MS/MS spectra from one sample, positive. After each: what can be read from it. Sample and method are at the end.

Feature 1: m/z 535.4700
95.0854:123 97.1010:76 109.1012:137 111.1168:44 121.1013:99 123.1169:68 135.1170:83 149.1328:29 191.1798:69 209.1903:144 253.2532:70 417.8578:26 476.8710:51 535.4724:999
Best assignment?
Ion formula probably C34H63O4+. It comes off at 823 s.
Fragment ions: 95.0854 C7H11+; 97.1010 C7H13+; 109.1012 C8H13+; 111.1168 C8H15+; 121.1013 C9H13+; 123.1169 C9H15+; 135.1170 C10H15+; 149.1328 C11H17+; 191.1798 C14H23+; 209.1903 C14H25O+; 253.2532 C17H33O+; 535.4724 precursor

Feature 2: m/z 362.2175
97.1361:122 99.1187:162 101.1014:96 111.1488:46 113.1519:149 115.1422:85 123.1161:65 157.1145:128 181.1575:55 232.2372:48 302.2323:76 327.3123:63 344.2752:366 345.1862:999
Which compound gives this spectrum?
Ion formula C17H32NO7+; adduct and structure open. A better scan would help confirm this. It comes off at 825 s.

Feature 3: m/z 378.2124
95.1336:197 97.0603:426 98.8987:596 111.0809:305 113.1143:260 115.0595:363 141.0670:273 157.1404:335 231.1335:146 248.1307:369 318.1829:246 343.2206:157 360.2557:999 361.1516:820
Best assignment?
Ion formula probably C17H32NO8+. A better scan would help confirm this. Much of the strong signal is not assigned to this ion. It comes off at 810 s.

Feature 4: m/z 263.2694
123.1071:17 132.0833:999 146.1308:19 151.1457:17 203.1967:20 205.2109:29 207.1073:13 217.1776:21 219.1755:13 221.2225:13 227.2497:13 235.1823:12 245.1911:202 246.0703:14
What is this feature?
Ion formula probably C14H35N2O2+. A better scan would help confirm this. Much of the strong signal is not assigned to this ion. It comes off at 844 s.

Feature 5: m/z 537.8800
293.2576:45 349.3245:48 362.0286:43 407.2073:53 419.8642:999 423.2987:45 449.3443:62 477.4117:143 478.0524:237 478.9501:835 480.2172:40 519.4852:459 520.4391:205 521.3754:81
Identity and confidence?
Reads as inorganic or metal-containing ion. A better scan would help confirm this. Estimated probability 0.77. It comes off at 828 s.

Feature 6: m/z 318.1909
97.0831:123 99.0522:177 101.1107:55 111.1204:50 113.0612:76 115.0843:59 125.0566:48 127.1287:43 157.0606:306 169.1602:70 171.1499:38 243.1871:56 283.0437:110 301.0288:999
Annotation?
Ion formula C15H28NO6+; adduct and structure open. A better scan would help confirm this. Much of the strong signal is not assigned to this ion. It comes off at 827 s.

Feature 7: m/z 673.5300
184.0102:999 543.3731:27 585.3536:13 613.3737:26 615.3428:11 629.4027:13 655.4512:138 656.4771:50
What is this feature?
Ion formula probably C37H74N2O6P+. A better scan would help confirm this. It comes off at 850 s.

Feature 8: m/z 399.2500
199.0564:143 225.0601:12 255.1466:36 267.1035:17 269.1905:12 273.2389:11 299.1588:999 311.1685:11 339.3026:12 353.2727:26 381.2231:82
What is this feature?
Ion formula probably C18H40O7P+. It comes off at 834 s.

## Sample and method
MS platform: LTQ Velos ETD
Preparation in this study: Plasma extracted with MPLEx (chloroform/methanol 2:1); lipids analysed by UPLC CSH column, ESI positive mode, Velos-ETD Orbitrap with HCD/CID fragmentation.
Method: LC-MS/MS lipidomics, positive mode
Run type: pooled QC
Project: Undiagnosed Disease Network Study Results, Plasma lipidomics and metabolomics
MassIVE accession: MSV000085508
